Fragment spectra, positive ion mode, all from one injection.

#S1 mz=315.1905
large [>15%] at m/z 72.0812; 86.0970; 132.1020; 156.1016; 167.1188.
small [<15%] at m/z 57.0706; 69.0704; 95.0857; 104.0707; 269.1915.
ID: Small ions: 132.1020 C6H14NO2+, 104.0707 C4H10NO2+, 95.0857 C7H11+, 86.0970 C5H12N+, 72.0812 C4H10N+, 69.0704 C5H9+. Often a marker: 86.0970 (leucine or isoleucine immonium); isomers are possible. RT = 3.0 min

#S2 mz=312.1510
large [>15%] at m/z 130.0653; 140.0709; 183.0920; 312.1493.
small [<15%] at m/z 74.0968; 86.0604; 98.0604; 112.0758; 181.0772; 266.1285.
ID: Small ions: 130.0653 C9H8N+, 112.0758 C6H10NO+, 98.0604 C5H8NO+, 86.0604 C4H8NO+, 74.0968 C4H12N+. Often a marker: 130.0653 (indole methylene); isomers are possible. RT = 3.1 min

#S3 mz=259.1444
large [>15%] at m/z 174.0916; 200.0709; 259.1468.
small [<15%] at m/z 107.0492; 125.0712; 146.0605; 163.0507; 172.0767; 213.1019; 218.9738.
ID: Likely formula C15H18N2O2 ([M+H]+, ion C15H19N2O2+). (p = 0.74). RT = 3.3 min.
Annotated peaks: 259.1468: precursor; 200.0709: C12H10NO2+; 174.0916: C11H12NO+; 172.0767: C11H10NO+; 163.0507: C8H7N2O2+; 146.0605: C9H8NO+; 125.0712: C6H9N2O+

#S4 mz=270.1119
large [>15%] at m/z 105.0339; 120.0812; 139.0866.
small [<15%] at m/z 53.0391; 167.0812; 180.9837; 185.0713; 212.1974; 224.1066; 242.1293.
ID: Likely N-Benzoyl-l-phenylalanine, O=C(NC(Cc1ccccc1)C(=O)O)c1ccccc1 (C16H15NO3, [M+H]+). (p = 0.87). RT = 3.3 min.
Ranked candidates for C16H15NO3 [M+H]+: 87% N-Benzoyl-l-phenylalanine, O=C(NC(Cc1ccccc1)C(=O)O)c1ccccc1; 13% not listed
Annotated peaks: 120.0812: C8H10N+ phenylalanine immonium; 105.0339: C7H5O+ benzoyl

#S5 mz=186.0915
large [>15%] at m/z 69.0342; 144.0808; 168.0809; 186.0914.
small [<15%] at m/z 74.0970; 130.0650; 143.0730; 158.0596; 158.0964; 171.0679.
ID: Likely formula C12H11NO ([M+H]+, ion C12H12NO+). (p = 0.86). RT = 3.1 min.
Ranked candidates for C12H11NO [M+H]+: 5% N-(2-ethynylphenyl)but-2-enamide, C#Cc1ccccc1NC(=O)C=CC; 5% 1-(1H-indol-3-yl)but-2-en-1-one, CC=CC(=O)c1c[nH]c2ccccc12; 90% not listed
Annotated peaks: 186.0914: precursor; 168.0809: C12H10N+; 158.0964: C11H12N+; 158.0596: C10H8NO+; 144.0808: C10H10N+; 143.0730: C10H9N+•; 130.0650: C9H8N+; 69.0342: C4H5O+

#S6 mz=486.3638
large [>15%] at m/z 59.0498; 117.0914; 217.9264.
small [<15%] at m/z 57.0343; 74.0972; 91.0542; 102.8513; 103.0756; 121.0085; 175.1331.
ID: Ion formula probably C23H52NO9+. (p = 0.57). RT = 3.2 min.
Ranked candidates for C23H48O9 [M+NH4]+: 11% CC(CO)OCC(C)OCC(C)OCC(C)OCC(C)OCC(C)OCC(C)OCCO (in silico); 3% CC(O)COC(C)COC(C)COC(C)COC(C)COC(C)COC(C)COCCO (in silico); 86% not listed
Annotated peaks: 175.1331: C9H19O3+; 117.0914: C6H13O2+; 103.0756: C5H11O2+; 91.0542: C7H7+; 59.0498: C3H7O+; 57.0343: C3H5O+

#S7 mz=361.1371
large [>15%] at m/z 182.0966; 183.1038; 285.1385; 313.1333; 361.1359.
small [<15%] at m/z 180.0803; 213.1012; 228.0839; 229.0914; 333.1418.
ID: Ion formula probably C22H21N2OS+. (p = 0.83). RT = 3.1 min.
Annotated peaks: 361.1359: precursor; 333.1418: C21H21N2S+; 313.1333: C21H17N2O+; 285.1385: C20H17N2+; 228.0839: C14H14NS+; 183.1038: C13H13N+•; 182.0966: C13H12N+; 180.0803: C13H10N+

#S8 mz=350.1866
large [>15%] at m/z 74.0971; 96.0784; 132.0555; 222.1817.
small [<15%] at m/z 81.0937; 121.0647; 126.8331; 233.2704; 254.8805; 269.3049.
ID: Ion formula probably C21H24N3O2+. Another ion of the same compound would help confirm this. (p = 0.81). RT = 3.2 min.
Annotated peaks: 132.0555: C7H6N3+; 121.0647: C8H9O+; 74.0971: C4H12N+

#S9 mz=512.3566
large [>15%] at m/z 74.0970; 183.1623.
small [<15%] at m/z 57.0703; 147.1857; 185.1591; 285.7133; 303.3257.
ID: Small ions: 74.0970 C4H12N+. Ranked ion formulas (unconfirmed): C26H51NNaO7+, score 0.13. RT = 3.4 min

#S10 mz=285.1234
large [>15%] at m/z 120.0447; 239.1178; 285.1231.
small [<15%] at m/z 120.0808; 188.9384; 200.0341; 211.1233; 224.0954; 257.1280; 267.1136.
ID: Likely formula C16H16N2O3 ([M+H]+, ion C16H17N2O3+). (p = 0.99). RT = 3.1 min.
Ranked candidates for C16H16N2O3 [M+H]+: 13% Cc1ncccc1C(=O)NC(Cc1ccccc1)C(=O)O; 11% 2-[(4-aminobenzoyl)amino]-3-phenylpropanoic acid, Nc1ccc(C(=O)NC(Cc2ccccc2)C(=O)O)cc1; 76% not listed
Annotated peaks: 285.1231: precursor; 267.1136: C16H15N2O2+; 257.1280: C15H17N2O2+; 239.1178: C15H15N2O+; 224.0954: C14H12N2O+•; 211.1233: C14H15N2+; 120.0808: C8H10N+; 120.0447: C7H6NO+

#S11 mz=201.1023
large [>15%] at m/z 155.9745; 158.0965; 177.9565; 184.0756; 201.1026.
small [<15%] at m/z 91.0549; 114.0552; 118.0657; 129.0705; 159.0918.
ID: Precursor loses NH3 to 184.0756, HNCO to 158.0965. Small ions: 159.0918 C10H11N2+, 158.0965 C11H12N+, 129.0705 C10H9+, 118.0657 C8H8N+. RT = 3.1 min

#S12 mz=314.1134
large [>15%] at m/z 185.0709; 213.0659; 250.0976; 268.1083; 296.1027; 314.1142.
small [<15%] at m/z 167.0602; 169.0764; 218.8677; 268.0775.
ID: [M+H]+ of C16H15N3O4; best candidate, uncertain: CC(O)C(NC(=O)c1cc2c(cn1)[nH]c1ccccc12)C(=O)O. (p = 0.65). RT = 3.3 min.
Ranked candidates for C16H15N3O4 [M+H]+: 65% CC(O)C(NC(=O)c1cc2c(cn1)[nH]c1ccccc12)C(=O)O; 35% not listed
Annotated peaks: 314.1142: precursor; 296.1027: C16H14N3O3+; 268.1083: C15H14N3O2+; 250.0976: C15H12N3O+; 213.0659: C12H9N2O2+; 185.0709: C11H9N2O+; 169.0764: C11H9N2+; 167.0602: C11H7N2+

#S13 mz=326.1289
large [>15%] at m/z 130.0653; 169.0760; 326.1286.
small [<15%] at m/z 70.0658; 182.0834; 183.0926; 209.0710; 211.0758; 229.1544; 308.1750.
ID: Ion formula probably C21H16N3O+. (p = 0.51). RT = 3.1 min.
Annotated peaks: 326.1286: precursor; 209.0710: C13H9N2O+; 169.0760: C11H9N2+; 130.0653: C9H8N+

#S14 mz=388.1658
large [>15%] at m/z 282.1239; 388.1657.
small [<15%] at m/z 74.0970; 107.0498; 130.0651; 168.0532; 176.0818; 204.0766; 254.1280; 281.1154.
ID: Ion formula probably C23H22N3O3+. (p = 0.83). RT = 3.2 min.
Annotated peaks: 388.1657: precursor; 282.1239: C16H16N3O2+; 176.0818: C9H10N3O+; 107.0498: C7H7O+; 74.0970: C4H12N+

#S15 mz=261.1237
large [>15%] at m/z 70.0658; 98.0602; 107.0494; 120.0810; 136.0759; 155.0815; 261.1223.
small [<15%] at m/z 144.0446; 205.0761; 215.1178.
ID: Likely cyclo(tyrosyl-prolyl), O=C1NC(Cc2ccc(O)cc2)C(=O)N2CCCC12 or a close isomer (C14H16N2O3, [M+H]+). Class: Carboxylic acids and derivatives. (p = 0.85). RT = 3.4 min.
Ranked candidates for C14H16N2O3 [M+H]+: 85% cyclo(tyrosyl-prolyl), O=C1NC(Cc2ccc(O)cc2)C(=O)N2CCCC12; 15% not listed
Annotated peaks: 261.1223: precursor; 215.1178: C13H15N2O+; 155.0815: C7H11N2O2+; 144.0446: C9H6NO+; 136.0759: C8H10NO+; 120.0810: C8H10N+; 107.0494: C7H7O+; 98.0602: C5H8NO+; 70.0658: C4H8N+

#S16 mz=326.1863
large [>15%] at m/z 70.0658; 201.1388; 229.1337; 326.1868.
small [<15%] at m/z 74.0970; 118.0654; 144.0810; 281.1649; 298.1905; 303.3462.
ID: Likely formula C19H23N3O2 ([M+H]+, ion C19H24N3O2+). (p = 0.74). RT = 3.2 min.
Ranked candidates for C19H23N3O2 [M+H]+: 13% CC(C)CC1(c2c[nH]c3ccccc23)NC(=O)C2CCCN2C1=O; 87% not listed
Annotated peaks: 326.1868: precursor; 281.1649: C18H21N2O+; 229.1337: C14H17N2O+; 201.1388: C13H17N2+; 144.0810: C10H10N+; 118.0654: C8H8N+; 74.0970: C4H12N+; 70.0658: C4H8N+

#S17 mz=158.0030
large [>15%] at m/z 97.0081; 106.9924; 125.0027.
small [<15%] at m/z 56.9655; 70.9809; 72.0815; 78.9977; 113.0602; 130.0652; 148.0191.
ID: Unassigned. RT = 3.0 min

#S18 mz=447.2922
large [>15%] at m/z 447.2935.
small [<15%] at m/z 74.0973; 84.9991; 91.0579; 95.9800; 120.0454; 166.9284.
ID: Ion formula probably C21H44NaO8+. Another ion of the same compound would help confirm this. RT = 3.2 min

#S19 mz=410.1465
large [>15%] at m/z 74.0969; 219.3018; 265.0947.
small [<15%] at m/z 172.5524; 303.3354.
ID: Ion formula probably C23H21N3NaO3+. Another ion of the same compound would help confirm this. (p = 0.64). RT = 3.2 min.
Annotated peaks: 265.0947: C14H14N2NaO2+; 74.0969: C4H12N+

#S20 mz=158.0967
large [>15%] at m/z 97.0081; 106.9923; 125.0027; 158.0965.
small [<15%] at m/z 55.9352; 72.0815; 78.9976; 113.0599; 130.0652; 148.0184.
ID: Ion formula probably C11H12N+. May be an in-source fragment. Much of the strong signal is not assigned to this ion. RT = 3.1 min

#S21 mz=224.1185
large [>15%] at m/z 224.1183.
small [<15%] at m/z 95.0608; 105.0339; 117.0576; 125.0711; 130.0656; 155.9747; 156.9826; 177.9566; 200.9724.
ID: Composition C14H14N3+; not identified further. RT = 3.2 min

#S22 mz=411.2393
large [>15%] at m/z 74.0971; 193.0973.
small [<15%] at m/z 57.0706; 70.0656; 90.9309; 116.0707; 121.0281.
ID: Ion formula probably C23H31N4O3+. Another ion of the same compound would help confirm this. (p = 0.53). RT = 3.0 min.
Annotated peaks: 193.0973: C10H13N2O2+; 121.0281: C7H5O2+; 116.0707: C5H10NO2+; 74.0971: C4H12N+; 57.0706: C4H9+

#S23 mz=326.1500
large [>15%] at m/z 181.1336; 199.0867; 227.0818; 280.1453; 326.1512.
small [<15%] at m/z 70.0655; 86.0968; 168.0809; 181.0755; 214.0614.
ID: Likely Cc1nc(C(=O)NC(C(=O)O)C(C)C)cc2c1[nH]c1ccccc12 (C18H19N3O3, [M+H]+). (p = 0.74). RT = 3.3 min.
Ranked candidates for C18H19N3O3 [M+H]+: 74% Cc1nc(C(=O)NC(C(=O)O)C(C)C)cc2c1[nH]c1ccccc12; 26% not listed
Annotated peaks: 326.1512: precursor; 280.1453: C17H18N3O+; 227.0818: C13H11N2O2+; 214.0614: C11H8N3O2+; 199.0867: C12H11N2O+; 181.0755: C12H9N2+ from *c1cc2c([nH]c3ccccc32)c(C)n1; 168.0809: C12H10N+; 86.0968: C5H12N+; 70.0655: C4H8N+

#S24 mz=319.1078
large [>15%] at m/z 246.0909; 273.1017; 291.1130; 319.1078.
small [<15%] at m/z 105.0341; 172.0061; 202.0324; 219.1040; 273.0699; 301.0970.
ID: Likely formula C19H14N2O3 ([M+H]+, ion C19H15N2O3+). RT = 3.3 min

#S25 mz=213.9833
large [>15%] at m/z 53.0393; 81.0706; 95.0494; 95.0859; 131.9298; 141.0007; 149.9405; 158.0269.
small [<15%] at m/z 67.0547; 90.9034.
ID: Probably not a sample metabolite as such: iron adduct ion, FeC6H9N3Cl+. (p = 0.67). RT = 3.3 min

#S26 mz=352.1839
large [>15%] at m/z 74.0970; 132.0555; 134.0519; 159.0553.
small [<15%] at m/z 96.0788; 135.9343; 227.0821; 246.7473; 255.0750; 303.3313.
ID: Small ions: 132.0555 C7H6N3+, 74.0970 C4H12N+. RT = 3.4 min

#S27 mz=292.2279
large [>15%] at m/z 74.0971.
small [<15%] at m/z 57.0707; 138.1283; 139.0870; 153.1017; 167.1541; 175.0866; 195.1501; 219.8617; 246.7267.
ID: Composition C18H30NO2+; not identified further. This scan alone may not settle the call. (p = 0.96). RT = 3.1 min.
Annotated peaks: 138.1283: C9H16N+; 74.0971: C4H12N+

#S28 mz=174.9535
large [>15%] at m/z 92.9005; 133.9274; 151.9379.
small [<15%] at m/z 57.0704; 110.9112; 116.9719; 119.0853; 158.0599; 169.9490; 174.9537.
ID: Reads as inorganic or metal-containing ion. (p = 0.80). RT = 3.3 min

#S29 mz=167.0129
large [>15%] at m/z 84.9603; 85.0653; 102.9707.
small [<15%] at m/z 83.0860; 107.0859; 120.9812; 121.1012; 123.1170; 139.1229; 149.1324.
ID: Probably not a sample metabolite as such: calcium adduct ion, CaC5H7N2O2+. (p = 0.54). RT = 3.2 min

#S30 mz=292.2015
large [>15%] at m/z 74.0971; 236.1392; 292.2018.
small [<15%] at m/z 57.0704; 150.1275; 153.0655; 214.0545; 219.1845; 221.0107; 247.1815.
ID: Ion formula probably C16H26N3O2+. (p = 0.58). RT = 3.4 min.
Annotated peaks: 292.2018: precursor; 247.1815: C15H23N2O+; 236.1392: C12H18N3O2+; 150.1275: C10H16N+; 74.0971: C4H12N+

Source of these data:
Species: Bacillus subtilis
Treatment: sulfamethoxazole
Data set: ChemProp2-Xenobiotic Metabolism
